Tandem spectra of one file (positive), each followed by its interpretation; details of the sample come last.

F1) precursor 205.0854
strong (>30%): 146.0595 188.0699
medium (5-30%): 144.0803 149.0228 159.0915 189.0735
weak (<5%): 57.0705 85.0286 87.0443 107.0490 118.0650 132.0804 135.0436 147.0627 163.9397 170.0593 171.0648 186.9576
Ion formula probably C12H13O3+. This scan alone may not settle the call. Much of the strong signal is not assigned to this ion. Eluted at 2.8 min.

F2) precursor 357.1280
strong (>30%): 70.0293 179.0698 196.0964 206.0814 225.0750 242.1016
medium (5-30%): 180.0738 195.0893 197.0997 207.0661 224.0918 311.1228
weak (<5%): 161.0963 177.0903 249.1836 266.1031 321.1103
Ion formula probably C15H21N2O8+. (p = 0.83). Eluted at 2.8 min.
Assigned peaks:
311.1228: C14H19N2O6+ loss of CH2O2
242.1016: C11H16NO5+ loss of C4H5NO3
225.0750: C11H13O5+ loss of C4H8N2O3
224.0918: C11H14NO4+ loss of C4H7NO4
206.0814: C11H12NO3+ loss of C4H9NO5
196.0964: C10H14NO3+ loss of C5H7NO5
179.0698: C10H11O3+ loss of C5H10N2O5
70.0293: C3H4NO+

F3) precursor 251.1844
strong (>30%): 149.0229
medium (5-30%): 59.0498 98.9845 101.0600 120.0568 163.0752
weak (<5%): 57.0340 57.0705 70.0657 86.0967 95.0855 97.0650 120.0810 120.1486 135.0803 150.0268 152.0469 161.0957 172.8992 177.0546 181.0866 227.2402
Ion formula probably C12H27O5+. This spectrum alone may not be enough to confirm it. Much of the strong signal is not assigned to this ion. Eluted at 2.8 min.

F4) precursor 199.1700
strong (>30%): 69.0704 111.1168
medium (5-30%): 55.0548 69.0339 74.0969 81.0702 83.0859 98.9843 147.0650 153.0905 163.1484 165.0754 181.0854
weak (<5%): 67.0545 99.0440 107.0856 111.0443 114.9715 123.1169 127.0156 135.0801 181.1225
By mass alone: 111.1168 C8H15+, 83.0859 C6H11+, 81.0702 C6H9+, 69.0704 C5H9+, 69.0339 C4H5O+, 55.0548 C4H7+. Eluted at 2.8 min.

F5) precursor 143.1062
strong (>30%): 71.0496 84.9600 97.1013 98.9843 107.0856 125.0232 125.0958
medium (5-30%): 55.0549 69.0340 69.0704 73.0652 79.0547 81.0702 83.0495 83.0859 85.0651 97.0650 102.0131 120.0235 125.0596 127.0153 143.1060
Ion C8H15O2+, likely [M+H]+ of C8H14O2; structure open. (p = 0.75). Eluted at 2.8 min.
Assigned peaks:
143.1060: C8H15O2+ precursor
125.0958: C8H13O+ loss of H2O
107.0856: C8H11+ loss of 2 H2O
97.1013: C7H13+ loss of CH2O2
97.0650: C6H9O+ loss of C2H6O
85.0651: C5H9O+ loss of C3H6O
83.0859: C6H11+ loss of C2H4O2
83.0495: C5H7O+ loss of C3H8O
81.0702: C6H9+ loss of C2H6O2
79.0547: C6H7+ loss of C2H8O2
73.0652: C4H9O+ loss of C4H6O
71.0496: C4H7O+ loss of C4H8O
69.0704: C5H9+ loss of C3H6O2
69.0340: C4H5O+ loss of C4H10O
55.0549: C4H7+ loss of C4H8O2

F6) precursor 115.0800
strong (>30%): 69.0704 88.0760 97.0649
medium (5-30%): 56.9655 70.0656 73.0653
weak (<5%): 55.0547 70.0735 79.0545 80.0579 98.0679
Unknown. Eluted at 2.8 min.

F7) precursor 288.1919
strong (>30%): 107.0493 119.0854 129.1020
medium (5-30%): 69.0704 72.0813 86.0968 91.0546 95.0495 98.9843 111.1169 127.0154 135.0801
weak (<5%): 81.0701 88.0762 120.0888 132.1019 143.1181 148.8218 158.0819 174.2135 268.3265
Ion formula probably C13H26N3O4+. (p = 0.73). Eluted at 2.8 min.
Assigned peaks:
135.0801: C9H11O+ loss of C4H15N3O3
129.1020: C6H13N2O+ loss of C7H13NO3
119.0854: C9H11+ loss of C4H15N3O4
111.1169: C8H15+ loss of C5H11N3O4
107.0493: C7H7O+ loss of C6H19N3O3
95.0495: C6H7O+ loss of C7H19N3O3
91.0546: C7H7+ loss of C6H19N3O4
86.0968: C5H12N+
72.0813: C4H10N+
69.0704: C5H9+

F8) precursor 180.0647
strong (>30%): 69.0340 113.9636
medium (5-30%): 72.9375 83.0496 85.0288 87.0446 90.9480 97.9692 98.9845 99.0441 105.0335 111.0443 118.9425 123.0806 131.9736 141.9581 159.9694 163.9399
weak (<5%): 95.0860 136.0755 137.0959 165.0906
Ion formula probably C9H10NO3+. Much of the strong signal is not assigned to this ion. Eluted at 2.8 min.

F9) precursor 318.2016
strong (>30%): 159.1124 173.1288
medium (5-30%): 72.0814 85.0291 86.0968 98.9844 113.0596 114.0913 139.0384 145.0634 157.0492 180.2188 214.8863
Ion formula probably C14H28N3O5+. This scan alone may not settle the call. (p = 0.65). Eluted at 2.8 min.
Assigned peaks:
173.1288: C8H17N2O2+ loss of C6H11NO3
159.1124: C7H15N2O2+ loss of C7H13NO3
157.0492: C7H9O4+ loss of C7H19N3O
139.0384: C7H7O3+ loss of C7H21N3O2
114.0913: C6H12NO+
113.0596: C6H9O2+
86.0968: C5H12N+
85.0291: C4H5O2+
72.0814: C4H10N+
Possible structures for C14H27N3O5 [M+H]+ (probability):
0.09 Ser-Val-Leu, CC(C)CC(NC(=O)C(NC(=O)C(N)CO)C(C)C)C(=O)O
0.07 Ser-Val-Ile, CCC(C)C(NC(=O)C(NC(=O)C(N)CO)C(C)C)C(=O)O
0.84 other

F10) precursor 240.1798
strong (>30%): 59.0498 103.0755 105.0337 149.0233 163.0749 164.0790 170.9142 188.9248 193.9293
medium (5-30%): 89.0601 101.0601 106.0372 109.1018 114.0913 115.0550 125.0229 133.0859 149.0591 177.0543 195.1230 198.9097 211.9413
The ion is C10H26NO5+. Much of the strong signal is not assigned to this ion. Eluted at 2.8 min.

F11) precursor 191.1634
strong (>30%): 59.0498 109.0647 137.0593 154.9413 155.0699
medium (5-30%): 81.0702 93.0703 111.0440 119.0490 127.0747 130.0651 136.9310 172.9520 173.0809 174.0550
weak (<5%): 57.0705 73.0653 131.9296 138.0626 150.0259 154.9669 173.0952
Ion formula probably C10H23O3+. This scan alone may not settle the call. Much of the strong signal is not assigned to this ion. Eluted at 2.8 min.

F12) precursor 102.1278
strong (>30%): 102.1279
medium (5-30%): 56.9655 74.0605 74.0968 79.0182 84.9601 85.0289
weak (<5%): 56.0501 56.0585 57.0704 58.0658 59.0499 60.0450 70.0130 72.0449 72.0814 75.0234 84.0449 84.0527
The ion is C6H16N+. Eluted at 2.9 min.

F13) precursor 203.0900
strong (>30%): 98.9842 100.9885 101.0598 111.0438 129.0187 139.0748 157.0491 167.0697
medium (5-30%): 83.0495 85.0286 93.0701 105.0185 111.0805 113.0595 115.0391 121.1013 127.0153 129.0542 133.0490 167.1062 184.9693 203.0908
Ion C9H15O5+, likely [M+H]+ of C9H14O5; structure open. This scan alone may not settle the call. (p = 0.77). Eluted at 2.9 min.
Assigned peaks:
203.0908: C9H15O5+ precursor
167.0697: C9H11O3+ loss of 2 H2O
157.0491: C7H9O4+ loss of C2H6O
139.0748: C8H11O2+ loss of CH2O2 + H2O
133.0490: C5H9O4+ loss of C4H6O
129.0542: C6H9O3+ loss of C3H6O2
129.0187: C5H5O4+ loss of C4H10O
115.0391: C5H7O3+ loss of C4H8O2
113.0595: C6H9O2+ loss of C3H6O3
111.0805: C7H11O+ loss of C2H4O4
111.0438: C6H7O2+ loss of C3H8O3
105.0185: C3H5O4+ loss of C6H10O
101.0598: C5H9O2+ loss of C4H6O3
93.0701: C7H9+ loss of C2H6O5
85.0286: C4H5O2+ loss of C5H10O3
83.0495: C5H7O+ loss of C4H8O4

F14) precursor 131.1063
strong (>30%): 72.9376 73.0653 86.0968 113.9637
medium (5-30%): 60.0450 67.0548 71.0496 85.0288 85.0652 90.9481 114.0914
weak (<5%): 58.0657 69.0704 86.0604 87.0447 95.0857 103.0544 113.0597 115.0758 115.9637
Losses from the precursor: C2H6O to 85.0652. By mass alone: 86.0968 C5H12N+, 85.0652 C5H9O+, 73.0653 C4H9O+, 71.0496 C4H7O+, 60.0450 C2H6NO+. Eluted at 2.9 min.

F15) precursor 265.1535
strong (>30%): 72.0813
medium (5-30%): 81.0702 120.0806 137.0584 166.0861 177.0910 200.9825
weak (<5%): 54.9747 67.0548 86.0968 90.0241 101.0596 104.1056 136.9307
Likely Valylphenylalanine, CC(C)C(N)C(=O)NC(Cc1ccccc1)C(=O)O or a close isomer (C14H20N2O3, [M+H]+). Likely class: Carboxylic acids and derivatives. (p = 0.74). Eluted at 2.9 min.
Assigned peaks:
177.0910: C11H13O2+ loss of C3H8N2O
166.0861: C9H12NO2+ loss of C5H9NO
120.0806: C8H10N+ loss of C6H11NO3
101.0596: C5H9O2+ loss of C9H12N2O
86.0968: C5H12N+ loss of C9H9NO3
81.0702: C6H9+ loss of C8H12N2O3
72.0813: C4H10N+ loss of C10H11NO3
67.0548: C5H7+ loss of C9H14N2O3
Possible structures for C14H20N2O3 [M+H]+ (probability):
0.74 Valylphenylalanine, CC(C)C(N)C(=O)NC(Cc1ccccc1)C(=O)O
0.26 other

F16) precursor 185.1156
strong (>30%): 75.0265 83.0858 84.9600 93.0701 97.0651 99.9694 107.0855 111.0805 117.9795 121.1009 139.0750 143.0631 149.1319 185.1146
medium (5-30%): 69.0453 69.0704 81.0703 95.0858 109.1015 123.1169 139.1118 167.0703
Losses from the precursor: CH2O2 to 139.1118, C2H6O to 139.0750, CH2O2 + H2O to 121.1009. By mass alone: 139.1118 C9H15O+, 123.1169 C9H15+, 121.1009 C9H13+, 111.0805 C7H11O+, 109.1015 C8H13+, 107.0855 C8H11+, 97.0651 C6H9O+, 95.0858 C7H11+, 93.0701 C7H9+, 83.0858 C6H11+. Eluted at 3.0 min.

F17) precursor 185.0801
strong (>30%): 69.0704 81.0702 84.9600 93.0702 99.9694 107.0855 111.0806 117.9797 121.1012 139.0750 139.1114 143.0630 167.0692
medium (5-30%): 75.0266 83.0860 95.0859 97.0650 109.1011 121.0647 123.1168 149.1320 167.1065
The ion is C9H13O4+. This scan alone may not settle the call. (p = 0.98). Eluted at 3.0 min.
Assigned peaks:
167.0692: C9H11O3+ loss of H2O
139.0750: C8H11O2+ loss of CH2O2
121.0647: C8H9O+ loss of CH2O2 + H2O
111.0806: C7H11O+ loss of C2H2O3
107.0855: C8H11+ loss of CH2O4
97.0650: C6H9O+ loss of C3H4O3
95.0859: C7H11+ loss of C2H2O4
93.0702: C7H9+ loss of C2H4O4
83.0860: C6H11+ loss of C3H2O4
81.0702: C6H9+ loss of C3H4O4
69.0704: C5H9+ loss of C4H4O4

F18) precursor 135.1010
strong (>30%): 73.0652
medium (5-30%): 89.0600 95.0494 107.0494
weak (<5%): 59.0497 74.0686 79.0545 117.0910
Likely 2-(2-Ethoxyethoxy)ethanol, CCOCCOCCO (C6H14O3, [M+H]+). Likely class: Organooxygen compounds. (p = 0.80). Eluted at 3.0 min.
Assigned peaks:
89.0600: C4H9O2+ loss of C2H6O
73.0652: C4H9O+ (piece *CCOCC)
Possible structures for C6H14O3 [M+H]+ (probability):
0.80 2-(2-Ethoxyethoxy)ethanol, CCOCCOCCO
0.20 other

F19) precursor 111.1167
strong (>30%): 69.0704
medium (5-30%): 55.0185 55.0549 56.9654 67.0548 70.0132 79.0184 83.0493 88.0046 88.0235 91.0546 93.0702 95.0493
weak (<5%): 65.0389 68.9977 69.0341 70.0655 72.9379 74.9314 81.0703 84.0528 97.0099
Ion formula probably C8H15+. Eluted at 3.0 min.

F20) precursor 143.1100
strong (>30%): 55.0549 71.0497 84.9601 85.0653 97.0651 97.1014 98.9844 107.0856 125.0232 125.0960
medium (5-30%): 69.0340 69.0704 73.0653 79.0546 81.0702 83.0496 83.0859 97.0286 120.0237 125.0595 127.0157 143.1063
No annotation. Eluted at 3.0 min.

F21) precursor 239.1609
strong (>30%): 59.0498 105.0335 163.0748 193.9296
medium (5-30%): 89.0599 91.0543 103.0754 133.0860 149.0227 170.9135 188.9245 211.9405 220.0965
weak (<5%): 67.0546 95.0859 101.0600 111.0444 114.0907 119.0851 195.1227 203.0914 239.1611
Ion formula probably C12H24NaO3+. Another ion of the same compound would help confirm this. Much of the strong signal is not assigned to this ion. Eluted at 3.0 min.

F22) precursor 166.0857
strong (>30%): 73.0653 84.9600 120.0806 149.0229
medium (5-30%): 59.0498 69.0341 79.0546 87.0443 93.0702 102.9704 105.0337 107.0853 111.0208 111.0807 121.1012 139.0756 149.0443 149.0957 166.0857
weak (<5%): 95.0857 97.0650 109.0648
Likely Phenylalanine, NC(Cc1ccccc1)C(=O)O (C9H11NO2, [M+H]+). (p = 0.84). Eluted at 3.0 min.
Assigned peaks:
166.0857: C9H12NO2+ precursor
139.0756: C8H11O2+ loss of HCN
120.0806: C8H10N+ phenylalanine immonium
111.0807: C7H11O+ loss of C2HNO
109.0648: C7H9O+ loss of C2H3NO
107.0853: C8H11+ loss of CHNO2
105.0337: C7H5O+ loss of C2H7NO
97.0650: C6H9O+ loss of C3H3NO
95.0857: C7H11+ loss of C2HNO2
93.0702: C7H9+ (piece *Cc1ccccc1)
87.0443: C4H7O2+ loss of C5H5N
79.0546: C6H7+ (piece *c1ccccc1)
73.0653: C4H9O+ loss of C5H3NO
69.0341: C4H5O+ loss of C5H7NO
59.0498: C3H7O+ loss of C6H5NO
Possible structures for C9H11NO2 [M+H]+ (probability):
0.84 Phenylalanine, NC(Cc1ccccc1)C(=O)O
0.16 other

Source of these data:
Listed for the study as a whole: Bacteria, Fungi
Acquired on: Q Exactive Plus
Sample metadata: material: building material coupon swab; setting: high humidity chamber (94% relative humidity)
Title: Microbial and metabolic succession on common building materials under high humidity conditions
